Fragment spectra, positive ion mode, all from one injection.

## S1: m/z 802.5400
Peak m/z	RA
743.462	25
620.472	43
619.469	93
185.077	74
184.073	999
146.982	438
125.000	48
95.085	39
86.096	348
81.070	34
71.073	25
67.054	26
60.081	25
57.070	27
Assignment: Best ion formula, uncertain: C44H78NNaO8P+. Class: Glycerophospholipids. (p = 0.74). RT 5.5 min.
Assigned peaks: m/z 86.096 C5H12N+ | m/z 146.982 C2H5NaO4P+

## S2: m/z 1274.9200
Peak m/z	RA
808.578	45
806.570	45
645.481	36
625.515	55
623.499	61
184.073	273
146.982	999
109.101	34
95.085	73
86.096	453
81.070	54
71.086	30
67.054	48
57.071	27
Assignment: Small ions: 95.085 C7H11+, 86.096 C5H12N+, 81.070 C6H9+. RT 5.7 min.

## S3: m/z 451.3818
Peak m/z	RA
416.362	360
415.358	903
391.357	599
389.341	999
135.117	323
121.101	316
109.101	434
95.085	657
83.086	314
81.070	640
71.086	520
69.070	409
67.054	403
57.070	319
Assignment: Small ions: 135.117 C10H15+, 121.101 C9H13+, 109.101 C8H13+, 95.085 C7H11+, 83.086 C6H11+, 81.070 C6H9+, 71.086 C5H11+, 69.070 C5H9+, 67.054 C5H7+, 57.070 C4H9+. RT 5.5 min.

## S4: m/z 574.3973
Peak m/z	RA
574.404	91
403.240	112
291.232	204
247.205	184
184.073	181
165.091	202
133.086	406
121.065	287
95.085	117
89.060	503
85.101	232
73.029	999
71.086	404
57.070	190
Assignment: Tentatively CCCCCCCCCc1ccc(OCCOCCOCCOCCOCCOCCOCCC(=O)O)cc1 or a related isomer (C30H52O9, [M+NH4]+). (p = 0.52). RT 5.5 min.
Assigned peaks: m/z 57.070 C4H9+ | m/z 71.086 C5H11+ | m/z 73.029 C3H5O2+ | m/z 85.101 C6H13+ | m/z 89.060 C4H9O2+ | m/z 95.085 C7H11+ | m/z 121.065 C8H9O+ | m/z 133.086 C6H13O3+ | m/z 165.091 C10H13O2+ | m/z 184.073 C9H12O4+• | m/z 247.205 C17H27O+ | m/z 291.232 C19H31O2+
Chance of each structure for C30H52O9 [M+NH4]+: CCCCCCCCCc1ccc(OCCOCCOCCOCCOCCOCCOCCC(=O)O)cc1 21% | CCCCCCCCCc1ccc(OCCOCCOCCOCCOCCOCCOCCOC=O)cc1 (in silico) 5% | none of these 74%

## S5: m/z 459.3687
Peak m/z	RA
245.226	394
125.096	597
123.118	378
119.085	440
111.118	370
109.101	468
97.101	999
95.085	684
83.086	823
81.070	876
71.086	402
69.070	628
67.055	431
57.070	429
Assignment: Best ion formula, uncertain: C26H51O6+. (p = 0.69). RT 5.5 min.
Assigned peaks: m/z 57.070 C4H9+ | m/z 67.055 C5H7+ | m/z 69.070 C5H9+ | m/z 71.086 C5H11+ | m/z 81.070 C6H9+ | m/z 83.086 C6H11+ | m/z 95.085 C7H11+ | m/z 97.101 C7H13+ | m/z 109.101 C8H13+ | m/z 119.085 C9H11+ | m/z 125.096 C8H13O+ | m/z 245.226 C18H29+

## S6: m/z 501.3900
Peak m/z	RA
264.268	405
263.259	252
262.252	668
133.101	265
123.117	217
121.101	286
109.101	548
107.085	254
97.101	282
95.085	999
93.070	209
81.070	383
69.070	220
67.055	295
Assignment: Best ion formula, uncertain: C32H53O4+. (p = 0.69). RT 5.5 min.
Assigned peaks: m/z 67.055 C5H7+ | m/z 69.070 C5H9+ | m/z 81.070 C6H9+ | m/z 93.070 C7H9+ | m/z 95.085 C7H11+ | m/z 97.101 C7H13+ | m/z 107.085 C8H11+ | m/z 109.101 C8H13+ | m/z 121.101 C9H13+ | m/z 123.117 C9H15+ | m/z 133.101 C10H13+

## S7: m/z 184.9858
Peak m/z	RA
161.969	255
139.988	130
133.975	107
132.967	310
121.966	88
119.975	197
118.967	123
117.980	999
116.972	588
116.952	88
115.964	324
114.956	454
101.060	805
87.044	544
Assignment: Likely inorganic or metal-containing ion. (p = 0.80). RT 5.7 min.

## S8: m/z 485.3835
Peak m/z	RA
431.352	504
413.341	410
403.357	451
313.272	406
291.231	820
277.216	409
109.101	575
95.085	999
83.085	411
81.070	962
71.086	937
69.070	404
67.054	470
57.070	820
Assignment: C28H53O6+; most likely C28H52O6 as [M+H]+. No structure assigned. (p = 0.85). RT 5.5 min.
Assigned peaks: m/z 57.070 C4H9+ | m/z 67.054 C5H7+ | m/z 69.070 C5H9+ | m/z 71.086 C5H11+ | m/z 81.070 C6H9+ | m/z 83.085 C6H11+ | m/z 95.085 C7H11+ | m/z 109.101 C8H13+ | m/z 313.272 C19H37O3+ | m/z 403.357 C27H47O2+ | m/z 413.341 C28H45O2+ | m/z 431.352 C28H47O3+

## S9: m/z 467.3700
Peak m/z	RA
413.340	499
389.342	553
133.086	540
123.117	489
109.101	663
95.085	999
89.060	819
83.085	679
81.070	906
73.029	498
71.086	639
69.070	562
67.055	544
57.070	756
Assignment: Best ion formula, uncertain: C28H51O5+. This scan alone may not settle the call. (p = 0.58). RT 5.6 min.
Assigned peaks: m/z 57.070 C4H9+ | m/z 67.055 C5H7+ | m/z 69.070 C5H9+ | m/z 71.086 C5H11+ | m/z 73.029 C3H5O2+ | m/z 81.070 C6H9+ | m/z 83.085 C6H11+ | m/z 95.085 C7H11+ | m/z 109.101 C8H13+ | m/z 123.117 C9H15+ | m/z 389.342 C26H45O2+ | m/z 413.340 C28H45O2+

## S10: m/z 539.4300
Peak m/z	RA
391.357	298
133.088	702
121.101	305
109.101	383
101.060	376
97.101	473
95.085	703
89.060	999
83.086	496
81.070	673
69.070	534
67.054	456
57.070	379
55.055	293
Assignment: Best ion formula, uncertain: C32H59O6+. This ion alone may not settle the call. (p = 0.51). RT 5.6 min.
Assigned peaks: m/z 55.055 C4H7+ | m/z 57.070 C4H9+ | m/z 67.054 C5H7+ | m/z 69.070 C5H9+ | m/z 81.070 C6H9+ | m/z 83.086 C6H11+ | m/z 95.085 C7H11+ | m/z 97.101 C7H13+ | m/z 101.060 C5H9O2+ | m/z 109.101 C8H13+ | m/z 121.101 C9H13+ | m/z 391.357 C26H47O2+

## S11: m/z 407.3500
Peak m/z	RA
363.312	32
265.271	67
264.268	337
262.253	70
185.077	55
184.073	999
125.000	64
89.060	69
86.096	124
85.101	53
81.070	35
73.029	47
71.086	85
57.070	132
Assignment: Small ions: 89.060 C4H9O2+, 86.096 C5H12N+, 85.101 C6H13+, 71.086 C5H11+, 57.070 C4H9+. RT 5.6 min.

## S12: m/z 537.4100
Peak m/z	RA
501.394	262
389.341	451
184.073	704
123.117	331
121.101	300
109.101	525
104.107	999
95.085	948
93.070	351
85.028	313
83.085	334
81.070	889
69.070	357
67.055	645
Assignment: Small ions: 123.117 C9H15+, 121.101 C9H13+, 109.101 C8H13+, 104.107 C5H14NO+, 95.085 C7H11+, 93.070 C7H9+, 85.028 C4H5O2+, 83.085 C6H11+, 81.070 C6H9+, 69.070 C5H9+, 67.055 C5H7+. Commonly read as 104.107 (choline), though other structures fit. Formula candidates: C27H57N2O8+, score 0.16. RT 5.5 min.

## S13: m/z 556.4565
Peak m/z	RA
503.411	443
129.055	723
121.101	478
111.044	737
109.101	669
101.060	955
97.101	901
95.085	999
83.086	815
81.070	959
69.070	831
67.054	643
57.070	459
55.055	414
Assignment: Best ion formula, uncertain: C32H62NO6+. (p = 0.75). RT 5.6 min.
Assigned peaks: m/z 55.055 C4H7+ | m/z 57.070 C4H9+ | m/z 67.054 C5H7+ | m/z 69.070 C5H9+ | m/z 81.070 C6H9+ | m/z 83.086 C6H11+ | m/z 95.085 C7H11+ | m/z 97.101 C7H13+ | m/z 101.060 C5H9O2+ | m/z 109.101 C8H13+ | m/z 111.044 C6H7O2+ | m/z 121.101 C9H13+ | m/z 129.055 C6H9O3+ | m/z 503.411 C32H55O4+

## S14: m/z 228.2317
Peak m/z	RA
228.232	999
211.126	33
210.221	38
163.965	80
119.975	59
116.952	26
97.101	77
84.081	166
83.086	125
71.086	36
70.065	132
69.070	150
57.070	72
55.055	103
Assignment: C14H30NO+; most likely C14H29NO as [M+H]+. No structure assigned. (p = 0.89). RT 5.6 min.
Assigned peaks: m/z 55.055 C4H7+ | m/z 57.070 C4H9+ | m/z 69.070 C5H9+ | m/z 70.065 C4H8N+ | m/z 71.086 C5H11+ | m/z 83.086 C6H11+ | m/z 84.081 C5H10N+ | m/z 97.101 C7H13+ | m/z 210.221 C14H28N+ | m/z 228.232 C14H30NO+ precursor

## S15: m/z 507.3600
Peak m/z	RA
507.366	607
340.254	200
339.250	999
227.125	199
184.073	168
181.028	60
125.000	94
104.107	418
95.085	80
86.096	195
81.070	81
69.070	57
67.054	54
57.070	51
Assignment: Small ions: 104.107 C5H14NO+, 95.085 C7H11+, 86.096 C5H12N+, 81.070 C6H9+, 69.070 C5H9+, 67.054 C5H7+, 57.070 C4H9+. Commonly read as 104.107 (choline), though other structures fit. RT 5.5 min.

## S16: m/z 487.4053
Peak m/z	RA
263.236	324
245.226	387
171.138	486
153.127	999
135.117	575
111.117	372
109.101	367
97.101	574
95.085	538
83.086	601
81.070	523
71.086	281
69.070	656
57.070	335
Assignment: Small ions: 135.117 C10H15+, 111.117 C8H15+, 109.101 C8H13+, 97.101 C7H13+, 95.085 C7H11+, 83.086 C6H11+, 81.070 C6H9+, 71.086 C5H11+, 69.070 C5H9+, 57.070 C4H9+. RT 5.5 min.

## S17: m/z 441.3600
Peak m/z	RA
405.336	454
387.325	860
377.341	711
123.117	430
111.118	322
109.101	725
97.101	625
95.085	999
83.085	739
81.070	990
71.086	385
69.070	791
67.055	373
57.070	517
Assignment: Small ions: 123.117 C9H15+, 109.101 C8H13+, 97.101 C7H13+, 95.085 C7H11+, 83.085 C6H11+, 81.070 C6H9+, 71.086 C5H11+, 69.070 C5H9+, 67.055 C5H7+, 57.070 C4H9+. RT 5.5 min.

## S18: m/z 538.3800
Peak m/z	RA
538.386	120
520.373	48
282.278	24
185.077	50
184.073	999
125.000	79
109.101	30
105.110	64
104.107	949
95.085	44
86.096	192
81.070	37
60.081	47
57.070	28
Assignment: A weak lead: LPC 19:1, C27H54NO7P, [M+H]+. What was isolated is the M+2 isotope of that ion. (p = 0.53). RT 5.5 min.

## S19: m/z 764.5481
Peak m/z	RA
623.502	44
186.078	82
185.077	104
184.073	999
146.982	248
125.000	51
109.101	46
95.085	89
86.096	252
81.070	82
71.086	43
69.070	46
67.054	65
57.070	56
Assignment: Small ions: 95.085 C7H11+, 86.096 C5H12N+, 81.070 C6H9+, 67.054 C5H7+, 57.070 C4H9+. RT 5.6 min.

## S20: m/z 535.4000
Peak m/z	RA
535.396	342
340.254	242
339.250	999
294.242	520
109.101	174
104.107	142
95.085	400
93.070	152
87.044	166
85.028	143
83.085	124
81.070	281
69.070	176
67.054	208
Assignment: Small ions: 109.101 C8H13+, 104.107 C5H14NO+, 95.085 C7H11+, 93.070 C7H9+, 87.044 C4H7O2+, 85.028 C4H5O2+, 83.085 C6H11+, 81.070 C6H9+, 69.070 C5H9+, 67.054 C5H7+. RT 5.6 min.

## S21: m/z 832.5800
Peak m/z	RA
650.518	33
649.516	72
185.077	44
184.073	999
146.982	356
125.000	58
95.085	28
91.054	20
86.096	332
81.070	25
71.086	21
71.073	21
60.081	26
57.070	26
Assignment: Best ion formula, uncertain: C46H84NNaO8P+. Class: Glycerophospholipids. (p = 0.81). RT 5.6 min.
Assigned peaks: m/z 86.096 C5H12N+ | m/z 146.982 C2H5NaO4P+

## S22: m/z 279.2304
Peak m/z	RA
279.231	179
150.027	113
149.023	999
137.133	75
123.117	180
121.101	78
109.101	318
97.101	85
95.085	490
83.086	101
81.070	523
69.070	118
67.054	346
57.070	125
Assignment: Composition C18H31O2+; not identified further. (p = 1.00). RT 5.5 min.
Assigned peaks: m/z 57.070 C4H9+ | m/z 67.054 C5H7+ | m/z 69.070 C5H9+ | m/z 81.070 C6H9+ | m/z 83.086 C6H11+ | m/z 95.085 C7H11+ | m/z 97.101 C7H13+ | m/z 109.101 C8H13+ | m/z 121.101 C9H13+ | m/z 123.117 C9H15+ | m/z 137.133 C10H17+ | m/z 279.231 C18H31O2+ precursor

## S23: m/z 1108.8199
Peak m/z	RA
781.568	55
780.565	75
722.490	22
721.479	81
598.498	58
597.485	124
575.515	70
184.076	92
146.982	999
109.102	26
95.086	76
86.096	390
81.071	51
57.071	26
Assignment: Small ions: 95.086 C7H11+, 86.096 C5H12N+, 81.071 C6H9+. RT 5.6 min.

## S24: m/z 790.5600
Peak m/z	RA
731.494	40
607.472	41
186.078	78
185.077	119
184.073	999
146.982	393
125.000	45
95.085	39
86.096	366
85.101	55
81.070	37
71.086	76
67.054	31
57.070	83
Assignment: C42H81NO10P+; most likely C42H80NO10P as [M+H]+. No structure assigned. Class: Glycerophospholipids. This scan alone may not settle the call. (p = 0.79). RT 5.6 min.
Assigned peaks: m/z 57.070 C4H9+ | m/z 71.086 C5H11+ | m/z 85.101 C6H13+ | m/z 86.096 C5H12N+ | m/z 125.000 C2H6O4P+ | m/z 184.073 C5H15NO4P+

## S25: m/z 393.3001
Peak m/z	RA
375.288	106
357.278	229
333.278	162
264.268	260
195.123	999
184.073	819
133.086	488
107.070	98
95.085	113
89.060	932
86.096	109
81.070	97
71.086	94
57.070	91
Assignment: Losses from the precursor: H2O to 375.288, 2 H2O to 357.278, C2H4O2 to 333.278. Small ions: 107.070 C4H11O3+, 95.085 C7H11+, 89.060 C4H9O2+, 86.096 C5H12N+, 81.070 C6H9+, 71.086 C5H11+, 57.070 C4H9+. Commonly read as 89.060 (polyethylene glycol unit), though other structures fit. RT 5.5 min.

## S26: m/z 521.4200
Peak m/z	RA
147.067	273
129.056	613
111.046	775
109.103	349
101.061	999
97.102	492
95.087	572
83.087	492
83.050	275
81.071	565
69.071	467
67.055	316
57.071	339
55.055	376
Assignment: Best ion formula, uncertain: C32H57O5+. This scan alone may not settle the call. RT 5.7 min.

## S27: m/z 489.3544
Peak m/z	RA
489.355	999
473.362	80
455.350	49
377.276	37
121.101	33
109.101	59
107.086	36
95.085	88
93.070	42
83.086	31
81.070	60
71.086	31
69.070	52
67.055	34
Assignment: Composition C30H49O5+; not identified further. This scan alone may not settle the call. (p = 0.95). RT 5.5 min.
Assigned peaks: m/z 67.055 C5H7+ | m/z 69.070 C5H9+ | m/z 71.086 C5H11+ | m/z 81.070 C6H9+ | m/z 83.086 C6H11+ | m/z 93.070 C7H9+ | m/z 95.085 C7H11+ | m/z 107.086 C8H11+ | m/z 109.101 C8H13+ | m/z 121.101 C9H13+ | m/z 489.355 C30H49O5+ precursor

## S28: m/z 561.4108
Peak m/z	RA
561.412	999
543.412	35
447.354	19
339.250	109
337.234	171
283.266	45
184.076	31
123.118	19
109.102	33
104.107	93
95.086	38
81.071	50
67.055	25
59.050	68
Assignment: Best ion formula, uncertain: C32H58NaO6+. This scan alone may not settle the call. (p = 0.72). RT 5.6 min.
Assigned peaks: m/z 59.050 C3H7O+ | m/z 67.055 C5H7+ | m/z 81.071 C6H9+ | m/z 95.086 C7H11+ | m/z 337.234 C18H34NaO4+ | m/z 339.250 C18H36NaO4+ | m/z 561.412 C32H58NaO6+ precursor

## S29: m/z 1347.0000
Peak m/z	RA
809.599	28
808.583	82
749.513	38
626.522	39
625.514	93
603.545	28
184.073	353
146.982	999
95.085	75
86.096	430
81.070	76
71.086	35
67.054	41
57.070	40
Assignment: Small ions: 95.085 C7H11+, 86.096 C5H12N+, 81.070 C6H9+. RT 5.7 min.

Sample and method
Organism or sample type: Homo sapiens
Mass spectrometer: Q Exactive
Preparation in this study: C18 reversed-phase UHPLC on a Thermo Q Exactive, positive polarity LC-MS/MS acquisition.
Material: blood plasma
Method: C18 RP-UHPLC, positive mode, Q Exactive
Dataset: ONR HumanStudy
